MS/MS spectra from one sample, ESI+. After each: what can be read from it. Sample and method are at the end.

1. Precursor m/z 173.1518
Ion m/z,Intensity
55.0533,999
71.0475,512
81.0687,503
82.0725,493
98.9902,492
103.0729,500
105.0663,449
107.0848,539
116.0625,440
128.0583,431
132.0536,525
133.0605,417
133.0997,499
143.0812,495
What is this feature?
C10H21O2+; most likely C10H20O2 as [M+H]+. No structure assigned. Some main peaks are unassigned, so the spectrum may be mixed. It comes off at 1789 s.

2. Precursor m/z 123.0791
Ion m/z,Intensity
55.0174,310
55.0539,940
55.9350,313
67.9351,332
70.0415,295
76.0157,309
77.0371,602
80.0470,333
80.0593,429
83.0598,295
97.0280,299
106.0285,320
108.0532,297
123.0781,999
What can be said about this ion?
Ion formula probably C8H11O+. Some main peaks are unassigned, so the spectrum may be mixed. It comes off at 1825 s.

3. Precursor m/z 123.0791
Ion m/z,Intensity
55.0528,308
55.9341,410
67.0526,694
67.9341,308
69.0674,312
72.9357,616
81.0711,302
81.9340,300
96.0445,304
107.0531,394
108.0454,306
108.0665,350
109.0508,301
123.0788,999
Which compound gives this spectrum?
Ion formula probably C8H11O+. Some main peaks are unassigned, so the spectrum may be mixed. It comes off at 1785 s.

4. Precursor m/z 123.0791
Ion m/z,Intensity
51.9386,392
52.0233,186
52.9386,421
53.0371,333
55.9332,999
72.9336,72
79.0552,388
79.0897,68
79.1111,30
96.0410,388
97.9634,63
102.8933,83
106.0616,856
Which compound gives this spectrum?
Ion formula probably C8H11O+. This scan alone may not settle the call. Some main peaks are unassigned, so the spectrum may be mixed. It comes off at 1781 s.

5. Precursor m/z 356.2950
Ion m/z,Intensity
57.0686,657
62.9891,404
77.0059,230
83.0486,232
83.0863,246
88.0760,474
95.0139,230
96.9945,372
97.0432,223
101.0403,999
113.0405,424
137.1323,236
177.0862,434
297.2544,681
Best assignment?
By mass alone: 137.1323 C10H17+, 88.0760 C4H10NO+, 57.0686 C4H9+. No confident formula. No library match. It comes off at 1814 s.

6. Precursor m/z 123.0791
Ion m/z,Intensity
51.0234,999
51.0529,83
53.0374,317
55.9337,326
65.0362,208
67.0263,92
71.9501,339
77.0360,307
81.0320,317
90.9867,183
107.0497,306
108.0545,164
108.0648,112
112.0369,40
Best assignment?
C8H11O+; most likely C8H10O as [M+H]+. No structure assigned. It comes off at 1795 s.

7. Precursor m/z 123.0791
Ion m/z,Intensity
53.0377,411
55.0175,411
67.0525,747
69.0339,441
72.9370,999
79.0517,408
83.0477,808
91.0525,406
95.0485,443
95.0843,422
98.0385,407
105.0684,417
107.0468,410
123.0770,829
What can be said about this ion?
Precursor loses H2O to 105.0684, CO to 95.0843, C2H4 to 95.0485, C5H8 to 55.0175. By mass alone: 105.0684 C8H9+, 95.0843 C7H11+, 69.0339 C4H5O+, 55.0175 C3H3O+, 53.0377 C4H5+. No confident formula. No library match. It comes off at 1795 s.

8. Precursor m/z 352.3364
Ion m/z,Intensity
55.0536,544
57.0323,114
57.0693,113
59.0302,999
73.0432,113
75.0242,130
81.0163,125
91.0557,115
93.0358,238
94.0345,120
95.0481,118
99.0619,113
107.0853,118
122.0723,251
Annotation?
By mass alone: 107.0853 C8H11+, 57.0693 C4H9+, 57.0323 C3H5O+, 55.0536 C4H7+. No confident formula. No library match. It comes off at 1779 s.

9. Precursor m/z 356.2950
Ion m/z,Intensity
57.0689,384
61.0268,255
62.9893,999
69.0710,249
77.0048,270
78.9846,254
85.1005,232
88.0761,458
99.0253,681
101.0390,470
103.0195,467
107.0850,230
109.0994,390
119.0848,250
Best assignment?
By mass alone: 119.0848 C9H11+, 107.0850 C8H11+, 85.1005 C6H13+, 57.0689 C4H9+. No confident formula. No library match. It comes off at 1822 s.

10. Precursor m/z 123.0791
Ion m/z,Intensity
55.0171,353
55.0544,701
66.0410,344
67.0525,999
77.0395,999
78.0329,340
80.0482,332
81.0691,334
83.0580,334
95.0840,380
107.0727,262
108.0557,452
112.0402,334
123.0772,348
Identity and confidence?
The ion is C8H11O+. It comes off at 1780 s.

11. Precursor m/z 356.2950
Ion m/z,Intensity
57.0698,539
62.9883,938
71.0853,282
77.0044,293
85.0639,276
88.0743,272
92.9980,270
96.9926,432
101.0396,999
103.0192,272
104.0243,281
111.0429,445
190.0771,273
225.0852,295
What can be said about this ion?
By mass alone: 88.0743 C4H10NO+, 71.0853 C5H11+, 57.0698 C4H9+. No confident formula. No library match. It comes off at 1832 s.

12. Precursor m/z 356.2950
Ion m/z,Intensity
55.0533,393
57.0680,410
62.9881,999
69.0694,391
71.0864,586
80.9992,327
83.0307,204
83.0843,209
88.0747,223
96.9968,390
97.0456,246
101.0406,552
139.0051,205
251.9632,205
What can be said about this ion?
By mass alone: 88.0747 C4H10NO+, 83.0843 C6H11+, 69.0694 C5H9+, 55.0533 C4H7+. No confident formula. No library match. It comes off at 1810 s.

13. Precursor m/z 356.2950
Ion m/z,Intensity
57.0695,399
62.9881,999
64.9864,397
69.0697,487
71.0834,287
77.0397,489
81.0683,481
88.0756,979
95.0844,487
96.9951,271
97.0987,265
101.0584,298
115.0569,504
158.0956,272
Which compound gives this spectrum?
By mass alone: 158.0956 C11H12N+, 95.0844 C7H11+, 88.0756 C4H10NO+, 69.0697 C5H9+, 57.0695 C4H9+. No confident formula. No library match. It comes off at 1815 s.

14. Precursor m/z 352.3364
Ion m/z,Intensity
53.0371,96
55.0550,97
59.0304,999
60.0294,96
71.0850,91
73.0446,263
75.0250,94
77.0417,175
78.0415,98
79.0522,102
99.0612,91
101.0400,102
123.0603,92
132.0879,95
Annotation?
By mass alone: 71.0850 C5H11+. No confident formula. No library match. It comes off at 1785 s.

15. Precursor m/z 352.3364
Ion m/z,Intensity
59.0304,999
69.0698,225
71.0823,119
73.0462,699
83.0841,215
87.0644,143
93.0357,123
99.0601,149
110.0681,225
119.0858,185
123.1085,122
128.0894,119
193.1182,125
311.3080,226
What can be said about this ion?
By mass alone: 83.0841 C6H11+, 69.0698 C5H9+. No confident formula. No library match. It comes off at 1801 s.

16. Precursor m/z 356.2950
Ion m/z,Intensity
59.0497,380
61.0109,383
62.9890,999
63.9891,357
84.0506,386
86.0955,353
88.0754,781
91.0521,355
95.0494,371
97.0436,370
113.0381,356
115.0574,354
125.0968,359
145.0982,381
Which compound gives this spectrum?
By mass alone: 113.0381 C9H5+, 95.0494 C6H7O+, 88.0754 C4H10NO+, 86.0955 C5H12N+. No confident formula. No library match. It comes off at 1827 s.

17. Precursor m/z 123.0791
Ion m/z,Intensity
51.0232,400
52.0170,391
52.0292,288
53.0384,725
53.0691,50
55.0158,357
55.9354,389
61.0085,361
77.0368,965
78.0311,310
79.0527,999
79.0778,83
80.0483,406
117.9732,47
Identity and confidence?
Ion formula probably C8H11O+. This scan alone may not settle the call. Some main peaks are unassigned, so the spectrum may be mixed. It comes off at 1816 s.

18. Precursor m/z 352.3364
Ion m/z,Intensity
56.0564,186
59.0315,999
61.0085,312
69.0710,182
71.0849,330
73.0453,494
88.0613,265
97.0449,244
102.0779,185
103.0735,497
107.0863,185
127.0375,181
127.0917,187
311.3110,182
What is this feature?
By mass alone: 71.0849 C5H11+. No confident formula. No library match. It comes off at 1784 s.

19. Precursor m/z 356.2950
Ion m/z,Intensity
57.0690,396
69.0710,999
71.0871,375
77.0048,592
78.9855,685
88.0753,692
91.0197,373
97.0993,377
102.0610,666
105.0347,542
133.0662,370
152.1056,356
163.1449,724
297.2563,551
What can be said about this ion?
By mass alone: 97.0993 C7H13+, 88.0753 C4H10NO+, 57.0690 C4H9+. No confident formula. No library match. It comes off at 1821 s.

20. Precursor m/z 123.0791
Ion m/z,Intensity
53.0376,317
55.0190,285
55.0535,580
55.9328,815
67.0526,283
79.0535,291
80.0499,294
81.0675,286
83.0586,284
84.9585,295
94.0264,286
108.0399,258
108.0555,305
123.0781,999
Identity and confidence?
Ion formula probably C8H11O+. This scan alone may not settle the call. It comes off at 1819 s.

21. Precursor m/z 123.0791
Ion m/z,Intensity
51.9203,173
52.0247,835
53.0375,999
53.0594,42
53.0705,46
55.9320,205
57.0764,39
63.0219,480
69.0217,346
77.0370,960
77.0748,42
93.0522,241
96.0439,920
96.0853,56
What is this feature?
C8H11O+; most likely C8H10O as [M+H]+. No structure assigned. Some main peaks are unassigned, so the spectrum may be mixed. It comes off at 1830 s.

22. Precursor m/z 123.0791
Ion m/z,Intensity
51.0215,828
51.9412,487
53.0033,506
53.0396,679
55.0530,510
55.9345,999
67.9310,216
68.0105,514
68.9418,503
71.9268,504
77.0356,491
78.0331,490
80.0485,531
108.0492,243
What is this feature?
C8H11O+; most likely C8H10O as [M+H]+. No structure assigned. Some main peaks are unassigned, so the spectrum may be mixed. It comes off at 1825 s.

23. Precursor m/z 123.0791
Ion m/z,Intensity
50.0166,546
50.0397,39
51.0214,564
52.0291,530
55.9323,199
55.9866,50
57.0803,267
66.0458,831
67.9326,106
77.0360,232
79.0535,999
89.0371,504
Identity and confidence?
C8H11O+; most likely C8H10O as [M+H]+. No structure assigned. (p = 0.82). It comes off at 1786 s.
Annotated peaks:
89.0371 C7H5+ (loss of CH6O)
79.0535 C6H7+ (loss of C2H4O)
51.0214 C4H3+ (loss of C4H8O)
Possible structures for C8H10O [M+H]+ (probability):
3,4-Xylenol, Cc1ccc(O)cc1C 0.17
2-ethynyl-5-oxaspiro[2.4]heptane, C#CC1CC12CCOC2 0.04
none of these 0.79

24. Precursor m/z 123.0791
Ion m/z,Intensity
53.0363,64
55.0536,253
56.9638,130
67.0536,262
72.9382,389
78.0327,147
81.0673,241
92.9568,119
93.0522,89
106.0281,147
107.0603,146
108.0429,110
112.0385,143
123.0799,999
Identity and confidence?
Ion formula probably C8H11O+. This scan alone may not settle the call. Some main peaks are unassigned, so the spectrum may be mixed. It comes off at 1830 s.

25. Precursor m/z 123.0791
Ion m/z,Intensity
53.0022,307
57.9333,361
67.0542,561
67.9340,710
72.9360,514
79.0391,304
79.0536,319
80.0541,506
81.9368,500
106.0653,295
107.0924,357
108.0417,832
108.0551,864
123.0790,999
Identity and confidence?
Ion formula probably C8H11O+. Some main peaks are unassigned, so the spectrum may be mixed. It comes off at 1791 s.

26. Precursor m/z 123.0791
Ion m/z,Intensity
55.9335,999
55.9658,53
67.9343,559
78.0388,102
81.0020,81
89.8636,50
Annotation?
Ion formula probably C8H11O+. This scan alone may not settle the call. Some main peaks are unassigned, so the spectrum may be mixed. It comes off at 1820 s.

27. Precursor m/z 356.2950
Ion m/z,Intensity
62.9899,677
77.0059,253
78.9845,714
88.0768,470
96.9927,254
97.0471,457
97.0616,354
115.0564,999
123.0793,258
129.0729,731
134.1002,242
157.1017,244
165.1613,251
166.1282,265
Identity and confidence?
No confident formula. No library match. It comes off at 1810 s.

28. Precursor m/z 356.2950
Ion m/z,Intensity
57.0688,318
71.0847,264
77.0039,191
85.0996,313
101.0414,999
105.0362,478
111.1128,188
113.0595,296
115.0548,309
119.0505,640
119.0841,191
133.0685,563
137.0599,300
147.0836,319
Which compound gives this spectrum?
By mass alone: 119.0841 C9H11+, 113.0595 C6H9O2+, 85.0996 C6H13+, 71.0847 C5H11+, 57.0688 C4H9+. No confident formula. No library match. It comes off at 1831 s.

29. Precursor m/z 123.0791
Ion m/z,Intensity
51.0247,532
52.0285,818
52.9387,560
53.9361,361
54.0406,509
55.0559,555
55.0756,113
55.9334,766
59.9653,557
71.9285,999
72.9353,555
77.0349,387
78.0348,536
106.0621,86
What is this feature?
Ion formula probably C8H11O+. This scan alone may not settle the call. Some main peaks are unassigned, so the spectrum may be mixed. It comes off at 1792 s.

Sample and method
Source: Brachypodium distachyon
Mass spectrometer: 6520 Quadrupole Time-of-Flight LC/MS
Study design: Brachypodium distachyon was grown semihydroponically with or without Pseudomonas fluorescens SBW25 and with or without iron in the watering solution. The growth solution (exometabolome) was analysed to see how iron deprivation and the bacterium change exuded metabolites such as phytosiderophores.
Strain: Bd21 and SBW25
Material: plant growth solution
Dataset: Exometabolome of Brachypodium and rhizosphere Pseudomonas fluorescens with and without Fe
